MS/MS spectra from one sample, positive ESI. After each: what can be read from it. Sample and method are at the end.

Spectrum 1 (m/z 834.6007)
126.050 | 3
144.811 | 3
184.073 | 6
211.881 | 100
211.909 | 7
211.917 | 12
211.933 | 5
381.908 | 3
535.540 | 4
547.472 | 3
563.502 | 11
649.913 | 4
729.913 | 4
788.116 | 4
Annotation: Tentative composition C48H85NO8P+. Much of the strong signal is not assigned to this ion. Observed at 22.9 min.

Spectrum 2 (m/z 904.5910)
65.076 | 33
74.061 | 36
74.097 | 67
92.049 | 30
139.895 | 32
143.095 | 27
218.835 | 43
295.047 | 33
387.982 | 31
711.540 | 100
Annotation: Tentative composition C47H87NO13P+. Observed at 22.9 min.

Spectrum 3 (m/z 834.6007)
59.896 | 3
76.952 | 3
171.843 | 3
177.209 | 4
184.073 | 11
192.943 | 3
241.973 | 3
276.088 | 3
295.983 | 3
298.846 | 3
319.762 | 3
379.810 | 3
535.471 | 47
547.472 | 30 <C35H63O4+>
549.488 | 12 <C35H65O4+>
561.487 | 14 <C36H65O4+>
563.503 | 100 <C36H67O4+>
575.503 | 35 <C37H67O4+>
711.908 | 6
716.219 | 3
738.327 | 3
Annotation: Tentative composition C48H85NO8P+. Observed at 22.9 min.

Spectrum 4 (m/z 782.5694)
184.074 | 3
284.898 | 2
481.426 | 26 <C30H57O4+>
495.441 | 29 <C31H59O4+>
509.456 | 100 <C32H61O4+>
523.472 | 57 <C33H63O4+>
537.488 | 43 <C34H65O4+>
551.504 | 9 <C35H67O4+>
565.519 | 21 <C36H69O4+>
579.536 | 3
593.550 | 3
747.714 | 3
Annotation: Tentative composition C44H81NO8P+. This scan alone may not settle the call. Observed at 23.0 min.

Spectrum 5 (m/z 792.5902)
493.425 | 28 <C31H57O4+>
519.441 | 11 <C33H59O4+>
521.456 | 100 <C33H61O4+>
547.472 | 40 <C35H63O4+>
549.487 | 8 <C35H65O4+>
575.499 | 12
603.532 | 2
712.639 | 6
Annotation: Tentatively the lipid PC 38:4 (C46H84NO8P, [M+H-H2O]+). This ion alone may not settle the call. Observed at 23.0 min.

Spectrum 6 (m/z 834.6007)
237.221 | 3
265.253 | 3
533.457 | 6 <C34H61O4+>
535.472 | 60 <C34H63O4+>
547.472 | 11 <C35H63O4+>
549.488 | 32 <C35H65O4+>
561.488 | 55 <C36H65O4+>
563.503 | 100 <C36H67O4+>
575.503 | 46 <C37H67O4+>
577.519 | 23 <C37H69O4+>
589.518 | 5 <C38H69O4+>
Annotation: Tentative composition C48H85NO8P+. Observed at 23.0 min.

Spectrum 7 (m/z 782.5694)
60.899 | 2
64.899 | 2
73.893 | 2
95.086 | 3
184.073 | 3
272.305 | 2
307.336 | 3
315.938 | 3
442.169 | 2
481.425 | 39 <C30H57O4+>
483.466 | 3
495.441 | 35 <C31H59O4+>
509.456 | 100 <C32H61O4+>
523.471 | 58 <C33H63O4+>
529.080 | 3
537.488 | 46 <C34H65O4+>
551.503 | 12 <C35H67O4+>
565.518 | 20
579.537 | 5 <C37H71O4+>
593.551 | 10 <C38H73O4+>
712.534 | 9
747.710 | 4
Annotation: Tentative composition C44H81NO8P+. This scan alone may not settle the call. Observed at 23.0 min.

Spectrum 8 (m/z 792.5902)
493.425 | 28 <C31H57O4+>
519.439 | 7
521.456 | 100 <C33H61O4+>
547.471 | 40 <C35H63O4+>
549.486 | 9
575.503 | 15 <C37H67O4+>
712.680 | 5
Annotation: Tentative composition C46H83NO7P+. This ion alone may not settle the call. Observed at 23.1 min.

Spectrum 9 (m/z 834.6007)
184.073 | 2
237.221 | 5 <C16H29O+>
533.455 | 6 <C34H61O4+>
535.472 | 67 <C34H63O4+>
547.473 | 14 <C35H63O4+>
549.487 | 41 <C35H65O4+>
561.488 | 62 <C36H65O4+>
563.503 | 100 <C36H67O4+>
575.503 | 40 <C37H67O4+>
577.518 | 23 <C37H69O4+>
589.518 | 5 <C38H69O4+>
Annotation: Tentative composition C48H85NO8P+. Observed at 23.1 min.

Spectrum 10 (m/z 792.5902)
211.864 | 3
211.874 | 20
211.888 | 27
211.898 | 8
211.907 | 6
211.915 | 7
211.924 | 6
211.932 | 2
211.941 | 2
237.222 | 3
251.252 | 2
493.425 | 24 <C31H57O4+>
519.440 | 13
521.412 | 3
521.456 | 100 <C33H61O4+>
547.472 | 37 <C35H63O4+>
549.487 | 9 <C35H65O4+>
575.503 | 14 <C37H67O4+>
Annotation: Tentative composition C46H83NO7P+. This ion alone may not settle the call. Observed at 23.1 min.

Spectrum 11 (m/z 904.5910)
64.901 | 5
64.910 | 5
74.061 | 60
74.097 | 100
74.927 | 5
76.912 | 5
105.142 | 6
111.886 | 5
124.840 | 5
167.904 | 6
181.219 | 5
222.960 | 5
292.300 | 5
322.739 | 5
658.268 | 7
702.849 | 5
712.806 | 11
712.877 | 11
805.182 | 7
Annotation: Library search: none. No formula scored well. Fragments with one fitting formula: 74.097 C4H12N+, 74.061 C3H8NO+. Observed at 23.1 min.

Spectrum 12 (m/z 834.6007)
64.984 | 6
65.039 | 6 <C5H5+>
116.991 | 6
117.919 | 7
184.074 | 7
241.838 | 7
422.834 | 7
535.472 | 47 <C34H63O4+>
549.487 | 25 <C35H65O4+>
561.489 | 56 <C36H65O4+>
563.503 | 100 <C36H67O4+>
575.502 | 35 <C37H67O4+>
577.517 | 13
712.709 | 10
712.773 | 25
829.090 | 7
Annotation: Tentative composition C48H85NO8P+. Observed at 23.2 min.

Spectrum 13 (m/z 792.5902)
64.886 | 2
64.898 | 3
73.093 | 2
76.954 | 2
171.805 | 3
174.000 | 2
493.425 | 31 <C31H57O4+>
519.440 | 10 <C33H59O4+>
521.456 | 100 <C33H61O4+>
547.471 | 42 <C35H63O4+>
549.486 | 9
575.502 | 12
603.534 | 3
712.784 | 3
712.847 | 5
Annotation: Tentative composition C46H83NO7P+. This ion alone may not settle the call. Observed at 23.2 min.

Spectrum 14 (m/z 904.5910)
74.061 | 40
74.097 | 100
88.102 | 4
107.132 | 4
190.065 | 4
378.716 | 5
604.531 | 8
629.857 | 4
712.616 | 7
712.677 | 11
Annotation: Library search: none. No formula scored well. Fragments with one fitting formula: 74.097 C4H12N+, 74.061 C3H8NO+. Observed at 23.2 min.

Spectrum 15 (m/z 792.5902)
319.031 | 2
493.425 | 25 <C31H57O4+>
519.440 | 10 <C33H59O4+>
521.456 | 100 <C33H61O4+>
547.472 | 39 <C35H63O4+>
549.487 | 10 <C35H65O4+>
575.503 | 12 <C37H67O4+>
712.946 | 8
Annotation: Tentative composition C46H83NO7P+. This ion alone may not settle the call. Observed at 23.2 min.

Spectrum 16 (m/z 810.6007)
62.953 | 4
63.038 | 3
135.904 | 4
184.074 | 15
201.867 | 3
211.882 | 100
211.911 | 10
211.919 | 11
211.927 | 8
256.731 | 4
357.305 | 3
451.050 | 4
509.456 | 6 <C32H61O4+>
523.470 | 30
537.487 | 94 <C34H65O4+>
551.504 | 48 <C35H67O4+>
565.518 | 21 <C36H69O4+>
Annotation: Tentative composition C46H85NO8P+. Observed at 23.2 min.

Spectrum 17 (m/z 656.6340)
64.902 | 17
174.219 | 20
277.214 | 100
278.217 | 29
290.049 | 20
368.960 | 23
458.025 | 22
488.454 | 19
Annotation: Reads as inorganic or metal-containing ion. This scan alone may not settle the call. Observed at 23.2 min.

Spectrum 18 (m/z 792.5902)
64.955 | 2
126.916 | 2
237.222 | 3
320.685 | 2
435.298 | 2
493.425 | 31 <C31H57O4+>
519.440 | 11 <C33H59O4+>
521.456 | 100 <C33H61O4+>
547.472 | 37 <C35H63O4+>
549.487 | 5 <C35H65O4+>
575.503 | 13 <C37H67O4+>
712.571 | 5
712.638 | 4
725.659 | 3
Annotation: Tentative composition C46H83NO7P+. This ion alone may not settle the call. Observed at 23.3 min.

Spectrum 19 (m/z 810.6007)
184.073 | 10
509.455 | 13
523.472 | 20 <C33H63O4+>
537.488 | 100 <C34H65O4+>
551.503 | 54 <C35H67O4+>
565.519 | 15 <C36H69O4+>
712.522 | 3
Annotation: Ion C46H85NO8P+, likely [M+H]+ of C46H84NO8P; structure open. Observed at 23.3 min.

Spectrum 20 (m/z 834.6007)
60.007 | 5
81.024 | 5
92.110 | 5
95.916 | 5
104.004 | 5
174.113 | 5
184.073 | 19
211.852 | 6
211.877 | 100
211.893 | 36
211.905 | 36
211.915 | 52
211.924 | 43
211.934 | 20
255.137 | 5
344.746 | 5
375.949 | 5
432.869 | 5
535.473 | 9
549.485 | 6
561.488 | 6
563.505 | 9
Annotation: Tentative composition C48H85NO8P+. Much of the strong signal is not assigned to this ion. Observed at 23.3 min.

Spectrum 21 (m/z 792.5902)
64.906 | 3
68.918 | 3
77.036 | 3
103.887 | 3
164.182 | 3
192.113 | 3
237.221 | 6 <C16H29O+>
276.760 | 3
351.002 | 3
419.201 | 3
493.425 | 31 <C31H57O4+>
519.441 | 6 <C33H59O4+>
521.456 | 100 <C33H61O4+>
547.472 | 41 <C35H63O4+>
549.485 | 4
575.502 | 15
608.588 | 3
643.511 | 3
712.785 | 9
Annotation: Tentative composition C46H83NO7P+. This ion alone may not settle the call. Observed at 23.3 min.

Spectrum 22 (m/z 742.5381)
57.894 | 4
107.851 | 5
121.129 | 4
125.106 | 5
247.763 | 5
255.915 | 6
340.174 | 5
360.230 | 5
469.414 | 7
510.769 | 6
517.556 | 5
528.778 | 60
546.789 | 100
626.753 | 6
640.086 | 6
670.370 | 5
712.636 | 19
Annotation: Tentative composition C41H77NO8P+. This scan alone may not settle the call. Much of the strong signal is not assigned to this ion. Observed at 23.3 min.

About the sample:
Organism or sample type: Saccharomyces cerevisiae
Instrument: Q Exactive
Study design: Targeted lipidomics validation of LipidCreator transition lists in a yeast lipid matrix. Target lipids were spiked into Saccharomyces cerevisiae extract alongside decoy lipids to assess true and false identifications. No experimental group comparison is designed.
Method: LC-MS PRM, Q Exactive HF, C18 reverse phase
Material: yeast lipid extract spiked with target lipid standards
Data set: MetaboLights MTBLS1376 - GNPS LipidCreator workbench to probe the lipidomic landscape - Targeted lipidomics analysis of S. cerevisiae to determine true and false identification
Keywords: GNPS Metabolomics MetaboLights
